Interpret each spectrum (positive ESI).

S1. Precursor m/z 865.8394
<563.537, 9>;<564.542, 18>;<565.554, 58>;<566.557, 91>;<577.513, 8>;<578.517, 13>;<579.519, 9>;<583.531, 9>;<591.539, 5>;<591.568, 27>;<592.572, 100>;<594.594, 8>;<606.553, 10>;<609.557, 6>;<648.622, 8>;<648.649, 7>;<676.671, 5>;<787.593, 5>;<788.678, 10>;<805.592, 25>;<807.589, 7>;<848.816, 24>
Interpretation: Tentative composition C55H110NO5+. What was isolated is the M+1 isotope of that ion. tR 669 s.

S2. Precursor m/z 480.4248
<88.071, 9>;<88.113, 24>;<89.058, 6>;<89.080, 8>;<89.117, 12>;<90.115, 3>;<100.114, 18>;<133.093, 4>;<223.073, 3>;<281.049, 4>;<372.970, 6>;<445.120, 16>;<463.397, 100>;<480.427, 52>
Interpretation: Composition C26H58NO6+; not identified further. This scan alone may not settle the call. tR 214 s.

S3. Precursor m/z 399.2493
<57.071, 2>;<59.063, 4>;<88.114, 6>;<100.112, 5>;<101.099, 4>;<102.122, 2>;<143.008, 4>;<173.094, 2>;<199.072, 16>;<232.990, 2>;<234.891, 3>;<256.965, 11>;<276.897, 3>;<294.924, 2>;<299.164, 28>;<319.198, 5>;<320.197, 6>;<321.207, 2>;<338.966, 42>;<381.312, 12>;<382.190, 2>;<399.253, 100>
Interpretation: Tentative composition C18H40O7P+. This scan alone may not settle the call. tR 524 s.

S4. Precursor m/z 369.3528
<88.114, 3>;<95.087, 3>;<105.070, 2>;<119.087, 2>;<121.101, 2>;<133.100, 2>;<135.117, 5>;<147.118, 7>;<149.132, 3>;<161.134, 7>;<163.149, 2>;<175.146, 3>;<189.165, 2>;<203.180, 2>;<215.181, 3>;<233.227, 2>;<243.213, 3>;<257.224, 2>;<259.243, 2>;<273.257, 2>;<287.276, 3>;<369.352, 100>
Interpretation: Tentative composition C27H45+. Possibly formed in the source. tR 736 s.

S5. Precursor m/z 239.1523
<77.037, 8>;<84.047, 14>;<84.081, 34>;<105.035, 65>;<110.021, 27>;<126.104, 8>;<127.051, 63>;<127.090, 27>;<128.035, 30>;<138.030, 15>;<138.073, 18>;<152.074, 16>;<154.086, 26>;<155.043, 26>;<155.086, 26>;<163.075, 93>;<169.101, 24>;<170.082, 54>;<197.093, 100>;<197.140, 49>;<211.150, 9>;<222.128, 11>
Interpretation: Low-mass fragments fit 170.082 C8H12NO3+, 169.101 C13H13+, 84.081 C5H10N+. Often a marker: 84.081 (lysine or pipecolate immonium); isomers are possible. No formula scored well. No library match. tR 331 s.

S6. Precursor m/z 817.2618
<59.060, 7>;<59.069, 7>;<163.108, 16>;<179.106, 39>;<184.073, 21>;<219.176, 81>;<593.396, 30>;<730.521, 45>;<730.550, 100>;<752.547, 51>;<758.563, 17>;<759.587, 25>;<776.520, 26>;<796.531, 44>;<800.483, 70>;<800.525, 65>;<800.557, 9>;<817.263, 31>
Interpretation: Low-mass fragments fit 163.108 C6H15N2O3+, 59.060 C2H7N2+. No formula scored well. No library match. tR 331 s.

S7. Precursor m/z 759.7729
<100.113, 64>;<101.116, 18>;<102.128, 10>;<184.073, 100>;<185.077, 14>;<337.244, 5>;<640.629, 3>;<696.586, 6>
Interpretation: Low-mass fragments fit 102.128 C6H16N+, 100.113 C6H14N+. No formula scored well. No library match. tR 555 s.

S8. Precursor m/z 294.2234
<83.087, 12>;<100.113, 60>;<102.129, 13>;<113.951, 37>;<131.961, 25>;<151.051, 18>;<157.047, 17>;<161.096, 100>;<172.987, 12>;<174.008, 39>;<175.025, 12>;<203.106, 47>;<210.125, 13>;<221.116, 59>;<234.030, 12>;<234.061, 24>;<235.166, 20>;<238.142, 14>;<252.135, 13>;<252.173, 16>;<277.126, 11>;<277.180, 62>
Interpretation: Low-mass fragments fit 102.129 C6H16N+, 83.087 C6H11+. No formula scored well. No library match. tR 761 s.

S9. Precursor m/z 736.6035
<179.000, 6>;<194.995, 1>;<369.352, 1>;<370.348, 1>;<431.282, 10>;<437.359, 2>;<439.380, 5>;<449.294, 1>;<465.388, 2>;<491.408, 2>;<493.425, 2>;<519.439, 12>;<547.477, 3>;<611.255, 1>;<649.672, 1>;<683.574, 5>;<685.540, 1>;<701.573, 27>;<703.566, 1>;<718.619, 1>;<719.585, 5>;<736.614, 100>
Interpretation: Tentative composition C44H82NO7+. Confidence 0.67. tR 547 s.
Assigned peaks: 736.614 C44H82NO7+ precursor | 719.585 C44H79O7+ (NH3 lost) | 701.573 C44H77O6+ (H2O + NH3 lost) | 519.439 C33H59O4+ | 493.425 C31H57O4+ | 491.408 C31H55O4+ | 439.380 C27H51O4+ | 370.348 C26H44N+ | 369.352 C27H45+

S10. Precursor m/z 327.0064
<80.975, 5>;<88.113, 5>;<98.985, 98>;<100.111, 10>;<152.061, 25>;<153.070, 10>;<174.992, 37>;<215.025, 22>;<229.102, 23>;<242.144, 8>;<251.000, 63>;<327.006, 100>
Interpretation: C9H19Cl3O4P+; most likely C9H18Cl3O4P as [M+H]+. No structure assigned. tR 324 s.

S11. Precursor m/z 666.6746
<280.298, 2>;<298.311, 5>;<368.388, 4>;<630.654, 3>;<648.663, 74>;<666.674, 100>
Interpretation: Tentatively the lipid Cer 43:0;O2 (C43H87NO3, [M+H]+). Confidence 0.62. tR 546 s.
Assigned peaks: 666.674 C43H88NO3+ precursor | 648.663 C43H86NO2+ (H2O lost) | 630.654 C43H84NO+ (2 H2O lost) | 368.388 C24H50NO+ | 298.311 C19H40NO+

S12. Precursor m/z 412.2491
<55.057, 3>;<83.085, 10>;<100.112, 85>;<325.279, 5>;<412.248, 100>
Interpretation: Formula candidates: C25H34NO4+, score 0.56. The first would be C25H33NO4 as [M+H]+. Assuming C25H34NO4+: fragment formulas: 100.112 C6H14N+, 83.085 C6H11+. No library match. tR 300 s.

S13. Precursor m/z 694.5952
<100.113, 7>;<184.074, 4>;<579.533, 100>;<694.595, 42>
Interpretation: Low-mass fragments fit 100.113 C6H14N+. Formula candidates: C42H80NO6+, score 0.11. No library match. tR 259 s.

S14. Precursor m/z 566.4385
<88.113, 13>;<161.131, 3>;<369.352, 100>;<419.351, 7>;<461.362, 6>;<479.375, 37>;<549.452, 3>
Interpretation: Tentatively cholesteryl galactoside, CC(C)CCCC(C)C1CCC2C3CC=C4CC(OC5OC(CO)C(O)C(O)C5O)CCC4(C)C3CCC12C or a related isomer (C33H56O6, [M+NH4]+). Class: Steroids and steroid derivatives. Confidence 0.62. tR 247 s.
Candidates for C33H56O6 [M+NH4]+, with the chance of each: 0.62 cholesteryl galactoside, CC(C)CCCC(C)C1CCC2C3CC=C4CC(OC5OC(CO)C(O)C(O)C5O)CCC4(C)C3CCC12C | 0.38 none of these
Assigned peaks: 479.375 C29H51O5+ (C4H9NO lost) | 461.362 C29H49O4+ (C4H11NO2 lost) | 419.351 C27H47O3+ (C6H13NO3 lost) | 369.352 C27H45+ (C6H15NO6 lost)

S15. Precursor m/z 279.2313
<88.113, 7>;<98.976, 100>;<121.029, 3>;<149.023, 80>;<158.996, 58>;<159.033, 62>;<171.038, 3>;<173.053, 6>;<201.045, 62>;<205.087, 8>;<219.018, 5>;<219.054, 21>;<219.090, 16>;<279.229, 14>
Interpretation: Tentative composition C18H31O2+. The call may need more than this one scan. Much of the strong signal is not assigned to this ion. tR 231 s.

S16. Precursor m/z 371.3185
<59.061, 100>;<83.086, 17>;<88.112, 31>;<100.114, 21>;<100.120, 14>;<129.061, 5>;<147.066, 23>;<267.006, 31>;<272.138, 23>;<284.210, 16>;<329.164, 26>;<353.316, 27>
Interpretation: Low-mass fragments fit 88.112 C5H14N+, 83.086 C6H11+. No formula scored well. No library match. tR 329 s.

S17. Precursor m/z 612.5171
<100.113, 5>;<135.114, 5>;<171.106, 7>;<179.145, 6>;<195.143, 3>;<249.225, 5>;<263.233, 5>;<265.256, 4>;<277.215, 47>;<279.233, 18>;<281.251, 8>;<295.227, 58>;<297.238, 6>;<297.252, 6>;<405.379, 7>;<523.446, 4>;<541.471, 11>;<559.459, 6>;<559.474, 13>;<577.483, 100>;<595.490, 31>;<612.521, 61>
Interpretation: Neutral losses: NH3 to 595.490, H2O + NH3 to 577.483. No formula scored well. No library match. tR 228 s.

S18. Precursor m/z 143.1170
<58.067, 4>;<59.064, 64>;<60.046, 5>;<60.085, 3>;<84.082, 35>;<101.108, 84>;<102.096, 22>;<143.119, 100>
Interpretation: Tentative composition C7H15N2O+. The call may need more than this one scan. tR 326 s.

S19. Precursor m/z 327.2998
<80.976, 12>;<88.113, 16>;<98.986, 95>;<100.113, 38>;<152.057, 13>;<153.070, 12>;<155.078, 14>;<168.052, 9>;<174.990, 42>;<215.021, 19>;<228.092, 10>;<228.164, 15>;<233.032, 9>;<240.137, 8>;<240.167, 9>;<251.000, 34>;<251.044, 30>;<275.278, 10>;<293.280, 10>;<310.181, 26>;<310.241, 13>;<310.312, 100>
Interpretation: Tentative composition C19H39N2O2+. tR 213 s.

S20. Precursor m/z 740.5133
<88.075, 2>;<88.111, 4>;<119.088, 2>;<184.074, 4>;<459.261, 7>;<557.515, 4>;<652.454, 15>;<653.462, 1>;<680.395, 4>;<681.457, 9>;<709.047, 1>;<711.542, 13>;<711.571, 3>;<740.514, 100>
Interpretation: Low-mass fragments fit 88.111 C5H14N+, 88.075 C4H10NO+. No formula scored well. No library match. tR 326 s.

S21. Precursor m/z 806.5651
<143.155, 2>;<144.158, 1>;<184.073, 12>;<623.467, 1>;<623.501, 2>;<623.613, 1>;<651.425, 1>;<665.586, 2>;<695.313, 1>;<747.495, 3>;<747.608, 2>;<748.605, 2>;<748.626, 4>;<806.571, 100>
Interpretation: Tentative composition C46H81NO8P+. This scan alone may not settle the call. Confidence 0.66. tR 450 s.
Assigned peaks: 806.571 C46H81NO8P+ precursor | 747.495 C43H72O8P+ (C3H9N lost) | 665.586 C45H77O3+ (CH4NO5P lost) | 623.613 C44H79O+ (C2H2NO7P lost) | 623.501 C34H72O7P+ (C12H9NO lost) | 184.073 C9H12O4+•

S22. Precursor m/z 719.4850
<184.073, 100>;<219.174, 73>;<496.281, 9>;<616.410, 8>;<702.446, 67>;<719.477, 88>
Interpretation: Formula candidates: C38H72O10P+, score 0.27. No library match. tR 310 s.

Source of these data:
Organism: Homo sapiens
Study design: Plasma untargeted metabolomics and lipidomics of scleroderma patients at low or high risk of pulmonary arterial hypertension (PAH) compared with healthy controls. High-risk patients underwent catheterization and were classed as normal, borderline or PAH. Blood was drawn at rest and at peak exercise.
Clinical group: healthy control
Method: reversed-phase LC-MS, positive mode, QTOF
Material: plasma
Treatment: rest
Title: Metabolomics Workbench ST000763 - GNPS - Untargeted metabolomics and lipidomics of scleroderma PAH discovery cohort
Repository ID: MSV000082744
